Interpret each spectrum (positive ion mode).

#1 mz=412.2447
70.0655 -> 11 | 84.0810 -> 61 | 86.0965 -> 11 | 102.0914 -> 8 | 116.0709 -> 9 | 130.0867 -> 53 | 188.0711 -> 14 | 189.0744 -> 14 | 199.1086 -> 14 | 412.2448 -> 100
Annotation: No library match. Formula candidates: C20H34N3O6+ (score 0.57, explains 93%). If right, neutral C20H33N3O6, [M+H]+. Under C20H34N3O6+: fragments: 199.1086 C9H15N2O3+, 188.0711 C11H10NO2+, 130.0867 C6H12NO2+, 84.0810 C5H10N+. Retention 65 s.

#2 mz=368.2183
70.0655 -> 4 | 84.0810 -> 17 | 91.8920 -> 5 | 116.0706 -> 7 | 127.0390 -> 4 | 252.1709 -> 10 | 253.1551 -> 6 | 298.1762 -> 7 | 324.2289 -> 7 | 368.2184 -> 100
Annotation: Fragments: 324.2289 C17H30N3O3+, 298.1762 C14H24N3O4+, 253.1551 C13H21N2O3+, 252.1709 C13H22N3O2+, 116.0706 C5H10NO2+, 84.0810 C5H10N+. Ion formula probably C18H30N3O5+. Retention 108 s.

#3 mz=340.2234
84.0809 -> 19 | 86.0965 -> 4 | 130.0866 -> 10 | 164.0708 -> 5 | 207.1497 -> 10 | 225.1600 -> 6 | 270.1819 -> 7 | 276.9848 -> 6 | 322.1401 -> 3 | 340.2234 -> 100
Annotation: Ion formula probably C17H30N3O4+. Retention 103 s.

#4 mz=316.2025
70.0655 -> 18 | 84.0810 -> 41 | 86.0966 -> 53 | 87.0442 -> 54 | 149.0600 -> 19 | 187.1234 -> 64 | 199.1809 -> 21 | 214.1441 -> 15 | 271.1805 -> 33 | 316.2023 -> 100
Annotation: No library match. Formula candidates: C18H26N3O2+ (score 0.52, explains 78%). If right, neutral C18H25N3O2, [M+H]+. Under C18H26N3O2+: main product ions: 271.1805 C17H23N2O+, 187.1234 C12H15N2+, 149.0600 C9H9O2+, 87.0442 C4H7O2+, 86.0966 C5H12N+, 84.0810 C5H10N+. Precursor loses CH3NO to 271.1805. Retention 88 s.

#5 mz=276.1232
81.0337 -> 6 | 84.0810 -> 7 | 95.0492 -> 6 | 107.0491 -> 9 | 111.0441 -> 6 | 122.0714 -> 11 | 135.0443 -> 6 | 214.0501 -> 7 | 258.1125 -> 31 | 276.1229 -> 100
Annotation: Ion formula probably C15H18NO4+. Retention 95 s.

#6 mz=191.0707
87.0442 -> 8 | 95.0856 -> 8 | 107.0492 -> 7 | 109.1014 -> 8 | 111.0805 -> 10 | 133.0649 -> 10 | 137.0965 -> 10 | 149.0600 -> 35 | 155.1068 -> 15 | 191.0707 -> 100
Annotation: Ion formula probably C11H11O3+. Retention 111 s.

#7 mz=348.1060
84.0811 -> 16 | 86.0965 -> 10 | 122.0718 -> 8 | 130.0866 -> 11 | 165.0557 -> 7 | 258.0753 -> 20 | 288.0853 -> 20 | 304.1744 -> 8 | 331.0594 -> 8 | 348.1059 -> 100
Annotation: The ion is C15H19NNaO7+. This ion alone may not settle the call. Retention 86 s.

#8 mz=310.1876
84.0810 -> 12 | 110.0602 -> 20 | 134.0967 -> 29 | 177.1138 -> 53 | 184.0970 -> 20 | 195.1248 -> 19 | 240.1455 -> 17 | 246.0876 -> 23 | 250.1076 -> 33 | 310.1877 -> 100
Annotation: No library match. No formula scored well. Low-mass fragments fit 134.0967 C9H12N+, 110.0602 C6H8NO+, 84.0810 C5H10N+. Possible markers: 84.0810 (lysine or pipecolate immonium). Retention 114 s.

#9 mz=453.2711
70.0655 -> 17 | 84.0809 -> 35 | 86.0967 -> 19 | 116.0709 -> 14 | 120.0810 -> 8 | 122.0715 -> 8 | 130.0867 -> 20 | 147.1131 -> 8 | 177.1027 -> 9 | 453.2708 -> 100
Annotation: Fragment formulas: 130.0867 C6H12NO2+, 86.0967 C5H12N+, 84.0809 C5H10N+. Ion formula probably C22H37N4O6+. Retention 129 s.

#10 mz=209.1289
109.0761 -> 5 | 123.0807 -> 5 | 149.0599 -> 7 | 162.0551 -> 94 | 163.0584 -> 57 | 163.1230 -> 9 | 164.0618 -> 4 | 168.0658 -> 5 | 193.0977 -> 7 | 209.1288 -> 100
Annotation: The ion is C11H17N2O2+. A better scan would help confirm this. Some main peaks are unassigned, so the spectrum may be mixed. Retention 117 s.

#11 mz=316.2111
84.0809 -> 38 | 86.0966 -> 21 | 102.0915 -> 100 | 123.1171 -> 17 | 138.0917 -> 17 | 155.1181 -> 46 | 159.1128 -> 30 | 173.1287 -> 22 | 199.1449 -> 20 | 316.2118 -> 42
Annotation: Likely formula C16H29NO5 ([M+H]+, ion C16H30NO5+). A better scan would help confirm this. Retention 132 s.
Possible structures for C16H29NO5 [M+H]+ (probability): COC(=O)CCC(=O)OCCN1C(C)(C)CC(O)CC1(C)C 11%; none of these 89%

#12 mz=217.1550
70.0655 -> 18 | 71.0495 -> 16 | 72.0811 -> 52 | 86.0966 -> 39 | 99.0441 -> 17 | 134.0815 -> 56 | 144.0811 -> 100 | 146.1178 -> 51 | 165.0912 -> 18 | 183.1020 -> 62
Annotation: Likely formula C10H20N2O3 ([M+H]+, ion C10H21N2O3+). Retention 124 s.

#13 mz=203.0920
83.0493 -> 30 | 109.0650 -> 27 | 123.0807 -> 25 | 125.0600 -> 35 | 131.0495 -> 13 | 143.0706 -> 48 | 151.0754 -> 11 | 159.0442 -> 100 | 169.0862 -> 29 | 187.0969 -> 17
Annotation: Ion formula probably C9H15O5+. This ion alone may not settle the call. Retention 143 s.

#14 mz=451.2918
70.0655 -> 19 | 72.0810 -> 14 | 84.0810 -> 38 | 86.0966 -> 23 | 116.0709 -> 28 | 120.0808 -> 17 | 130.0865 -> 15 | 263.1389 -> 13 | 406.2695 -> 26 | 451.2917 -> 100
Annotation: Ion formula probably C23H39N4O5+. Retention 138 s.

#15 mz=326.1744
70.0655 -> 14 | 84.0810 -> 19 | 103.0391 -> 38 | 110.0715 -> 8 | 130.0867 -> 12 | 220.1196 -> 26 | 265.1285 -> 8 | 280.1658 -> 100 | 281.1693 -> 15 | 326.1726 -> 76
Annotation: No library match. No formula scored well. Low-mass fragments fit 130.0867 C6H12NO2+, 110.0715 C5H8N3+, 103.0391 C4H7O3+, 84.0810 C5H10N+, 70.0655 C4H8N+. Possible markers: 84.0810 (lysine or pipecolate immonium). Retention 124 s.

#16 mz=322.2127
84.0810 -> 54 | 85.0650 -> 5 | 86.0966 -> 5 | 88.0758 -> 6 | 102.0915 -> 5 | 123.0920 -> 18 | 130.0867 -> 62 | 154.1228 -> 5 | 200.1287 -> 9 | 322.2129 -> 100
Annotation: Peaks explained: 200.1287 C10H18NO3+, 130.0867 C6H12NO2+, 123.0920 C7H11N2+, 102.0915 C5H12NO+, 88.0758 C4H10NO+, 84.0810 C5H10N+. Ion formula probably C17H28N3O3+. Retention 74 s.

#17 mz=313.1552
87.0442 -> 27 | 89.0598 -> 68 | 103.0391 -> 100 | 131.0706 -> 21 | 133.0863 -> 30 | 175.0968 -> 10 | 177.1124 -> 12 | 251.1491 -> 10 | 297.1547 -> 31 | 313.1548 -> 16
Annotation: Likely formula C18H20N2O3 ([M+H]+, ion C18H21N2O3+). Retention 121 s.
Possible structures for C18H20N2O3 [M+H]+ (probability): Phe-Phe, NC(Cc1ccccc1)C(=O)NC(Cc1ccccc1)C(=O)O 35%; none of these 65%

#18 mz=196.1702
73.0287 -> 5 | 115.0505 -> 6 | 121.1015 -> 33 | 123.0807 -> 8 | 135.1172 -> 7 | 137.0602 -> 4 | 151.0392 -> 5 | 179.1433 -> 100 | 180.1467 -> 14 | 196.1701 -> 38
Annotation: Fragment formulas: 179.1433 C12H19O+, 135.1172 C10H15+, 123.0807 C8H11O+, 121.1015 C9H13+. Ion formula probably C12H22NO+. Retention 107 s.
Possible structures for C12H21NO [M+H]+ (probability): 3-Amino-5,7-dimethyl-1-adamantanol, CC12CC3(C)CC(N)(C1)CC(O)(C2)C3 30%; none of these 70%

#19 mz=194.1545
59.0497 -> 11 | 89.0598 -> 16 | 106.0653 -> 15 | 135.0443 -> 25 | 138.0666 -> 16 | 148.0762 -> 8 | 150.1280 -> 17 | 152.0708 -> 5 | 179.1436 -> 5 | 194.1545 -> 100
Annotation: Ion formula probably C12H20NO+. The call may need more than this one scan. Retention 128 s.

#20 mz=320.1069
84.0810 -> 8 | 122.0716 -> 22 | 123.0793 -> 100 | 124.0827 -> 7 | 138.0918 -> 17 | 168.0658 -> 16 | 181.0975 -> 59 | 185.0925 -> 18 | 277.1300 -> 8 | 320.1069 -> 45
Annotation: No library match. Formula candidates: C15H18N3O3S+ (score 0.82, explains 79%). If right, neutral C15H17N3O3S, [M+H]+. Low-mass fragments fit 168.0658 C8H10NO3+, 138.0918 C8H12NO+, 122.0716 C6H8N3+, 84.0810 C5H10N+. Retention 132 s.

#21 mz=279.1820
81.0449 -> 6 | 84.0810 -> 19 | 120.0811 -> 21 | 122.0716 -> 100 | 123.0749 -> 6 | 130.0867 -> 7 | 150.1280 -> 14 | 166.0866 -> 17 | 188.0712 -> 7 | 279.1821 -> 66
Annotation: Ion formula probably C14H23N4O2+. Retention 73 s.

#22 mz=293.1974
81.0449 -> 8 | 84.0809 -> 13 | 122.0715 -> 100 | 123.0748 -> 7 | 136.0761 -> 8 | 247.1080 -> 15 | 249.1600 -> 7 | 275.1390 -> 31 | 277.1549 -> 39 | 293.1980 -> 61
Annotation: Fragment formulas: 136.0761 C8H10NO+, 122.0715 C6H8N3+, 84.0809 C5H10N+. Ion formula probably C15H25N4O2+. Retention 134 s.

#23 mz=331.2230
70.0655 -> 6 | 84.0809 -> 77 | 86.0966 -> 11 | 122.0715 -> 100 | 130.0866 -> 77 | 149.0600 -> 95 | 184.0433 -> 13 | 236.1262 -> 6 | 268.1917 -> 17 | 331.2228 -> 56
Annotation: Ion formula probably C16H31N2O5+. The call may need more than this one scan. Retention 97 s.
Possible structures for C16H30N2O5 [M+H]+ (probability): NC(CCCCNC(=O)CCCCCCCCC(=O)O)C(=O)O (in silico) 7%; NCCCCC(NC(=O)CCCCCCCCC(=O)O)C(=O)O (in silico) 5%; none of these 88%

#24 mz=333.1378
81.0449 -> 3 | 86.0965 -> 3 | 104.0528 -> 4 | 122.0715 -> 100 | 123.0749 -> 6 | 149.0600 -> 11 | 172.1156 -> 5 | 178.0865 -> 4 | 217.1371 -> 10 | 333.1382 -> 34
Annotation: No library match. Formula candidates: C16H21N4O2S+ (score 0.42, explains 83%). Low-mass fragments fit 122.0715 C6H8N3+. Retention 100 s.

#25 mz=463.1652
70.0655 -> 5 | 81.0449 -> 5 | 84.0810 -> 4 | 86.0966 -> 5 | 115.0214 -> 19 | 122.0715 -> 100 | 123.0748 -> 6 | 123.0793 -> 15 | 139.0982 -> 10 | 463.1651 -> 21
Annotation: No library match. Formula candidates: C21H27N4O6S+ (score 0.57, explains 95%); C24H24ClN6O2+ (score 0.10, explains 91%). If right, neutral C21H26N4O6S, [M+H]+. Under C21H27N4O6S+: peaks explained: 139.0982 C6H11N4+, 122.0715 C6H8N3+, 115.0214 C5H7OS+, 86.0966 C5H12N+, 81.0449 C4H5N2+, 70.0655 C4H8N+. Retention 133 s.

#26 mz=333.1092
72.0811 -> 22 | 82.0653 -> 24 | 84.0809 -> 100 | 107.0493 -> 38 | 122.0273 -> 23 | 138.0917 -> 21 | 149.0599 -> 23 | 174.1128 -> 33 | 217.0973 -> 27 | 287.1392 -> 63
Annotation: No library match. No formula scored well. Low-mass fragments fit 138.0917 C8H12NO+, 107.0493 C7H7O+, 84.0809 C5H10N+, 82.0653 C5H8N+, 72.0811 C4H10N+. Possible markers: 84.0809 (lysine or pipecolate immonium). Retention 144 s.

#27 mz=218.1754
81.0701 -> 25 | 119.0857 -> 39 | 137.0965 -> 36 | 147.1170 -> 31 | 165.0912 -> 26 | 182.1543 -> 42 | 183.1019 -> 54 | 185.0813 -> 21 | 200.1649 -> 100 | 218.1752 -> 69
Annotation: Likely formula C11H23NO3 ([M+H]+, ion C11H24NO3+). Retention 141 s.

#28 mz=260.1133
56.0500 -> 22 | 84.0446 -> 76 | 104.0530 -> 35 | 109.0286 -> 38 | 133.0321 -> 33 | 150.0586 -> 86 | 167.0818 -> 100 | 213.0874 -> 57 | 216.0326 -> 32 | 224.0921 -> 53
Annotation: Ion formula probably C11H18NO6+. Retention 70 s.

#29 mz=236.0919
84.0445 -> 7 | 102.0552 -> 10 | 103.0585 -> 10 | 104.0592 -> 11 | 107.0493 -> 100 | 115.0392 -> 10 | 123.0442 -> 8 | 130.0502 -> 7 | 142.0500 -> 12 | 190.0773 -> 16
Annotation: Likely formula C12H13NO4 ([M+H]+, ion C12H14NO4+). Retention 101 s.

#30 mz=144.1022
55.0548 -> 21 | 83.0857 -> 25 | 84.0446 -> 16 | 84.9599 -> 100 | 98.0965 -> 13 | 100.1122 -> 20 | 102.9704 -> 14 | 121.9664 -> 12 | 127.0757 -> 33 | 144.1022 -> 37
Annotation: Assigned ions: 127.0757 C7H11O2+, 83.0857 C6H11+, 55.0548 C4H7+. Ion formula probably C7H14NO2+. Retention 88 s.

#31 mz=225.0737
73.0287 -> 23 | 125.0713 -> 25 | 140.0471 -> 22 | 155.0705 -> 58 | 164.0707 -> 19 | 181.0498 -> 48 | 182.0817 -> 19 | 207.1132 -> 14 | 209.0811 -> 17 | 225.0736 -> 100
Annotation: Ion formula probably C9H14NaO5+. This ion alone may not settle the call. Retention 142 s.

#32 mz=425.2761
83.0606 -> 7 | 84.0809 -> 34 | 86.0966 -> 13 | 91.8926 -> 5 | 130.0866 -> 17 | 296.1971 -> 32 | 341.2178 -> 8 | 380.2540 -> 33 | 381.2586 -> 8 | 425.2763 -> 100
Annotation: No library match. Formula candidates: C21H37N4O5+ (score 0.51, explains 63%). If right, neutral C21H36N4O5, [M+H]+. Precursor loses CH3NO to 380.2540. Low-mass fragments fit 130.0866 C6H12NO2+, 86.0966 C5H12N+, 84.0809 C5H10N+, 83.0606 C4H7N2+. Possible markers: 86.0966 (leucine or isoleucine immonium), 84.0809 (lysine or pipecolate immonium). Retention 92 s.

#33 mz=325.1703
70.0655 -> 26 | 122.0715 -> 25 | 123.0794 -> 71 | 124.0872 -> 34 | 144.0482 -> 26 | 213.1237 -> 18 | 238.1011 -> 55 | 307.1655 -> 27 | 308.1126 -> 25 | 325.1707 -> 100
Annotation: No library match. No formula scored well. Low-mass fragments fit 124.0872 C6H10N3+, 122.0715 C6H8N3+, 70.0655 C4H8N+. Possible markers: 70.0655 (proline immonium). Retention 95 s.

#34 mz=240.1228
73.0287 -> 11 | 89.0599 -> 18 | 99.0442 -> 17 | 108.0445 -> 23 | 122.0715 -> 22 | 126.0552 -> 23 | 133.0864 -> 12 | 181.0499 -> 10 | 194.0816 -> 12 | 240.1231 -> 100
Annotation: Ion formula probably C12H18NO4+. Retention 98 s.

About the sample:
Sample origin: Homo sapiens
Acquired on: Q Exactive
Study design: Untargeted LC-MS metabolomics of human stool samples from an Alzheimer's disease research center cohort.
Material: stool
Data set: U19 Stanford ADRC Samples
